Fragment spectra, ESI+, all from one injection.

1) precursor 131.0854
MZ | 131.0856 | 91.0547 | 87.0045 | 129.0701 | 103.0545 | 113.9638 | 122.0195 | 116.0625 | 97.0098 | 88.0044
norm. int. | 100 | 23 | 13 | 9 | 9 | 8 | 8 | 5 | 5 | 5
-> The ion is C10H11+. RT 5.4 min.

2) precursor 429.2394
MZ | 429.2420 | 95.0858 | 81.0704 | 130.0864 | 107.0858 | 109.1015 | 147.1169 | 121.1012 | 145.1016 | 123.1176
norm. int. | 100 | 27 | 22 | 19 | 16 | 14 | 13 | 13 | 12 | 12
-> Small ions: 147.1169 C11H15+, 145.1016 C11H13+, 130.0864 C6H12NO2+, 121.1012 C9H13+, 109.1015 C8H13+, 107.0858 C8H11+, 95.0858 C7H11+, 81.0704 C6H9+. No confident formula. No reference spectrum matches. RT 5.4 min.

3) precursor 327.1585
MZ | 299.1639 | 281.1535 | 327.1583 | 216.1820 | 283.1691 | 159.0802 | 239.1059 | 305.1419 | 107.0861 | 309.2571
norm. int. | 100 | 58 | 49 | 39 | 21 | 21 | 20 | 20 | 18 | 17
label | C19H23O3+ (loss of CO) | C19H21O2+ (loss of CH2O2) | precursor | - | C19H23O2+ (loss of CO2) | C11H11O+ | C16H15O2+ (loss of C4H8O2) | - | C8H11+ | -
-> Best ion formula, uncertain: C20H23O4+. (p = 0.54). RT 5.4 min.

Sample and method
Sample origin: Rattus norvegicus
Acquired on: Q Exactive
Extract: methanol-water methanol-water (1:1)
Strain: Sprague Dawley
Treatment: prebiotic diet (GOS and polydextrose)
Time: time point 2
Method: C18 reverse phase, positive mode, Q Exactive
Latitude and longitude as deposited: 42.06 N, 87.67 W
Material: feces
Dataset: ONR Primary - Stool and Plasma
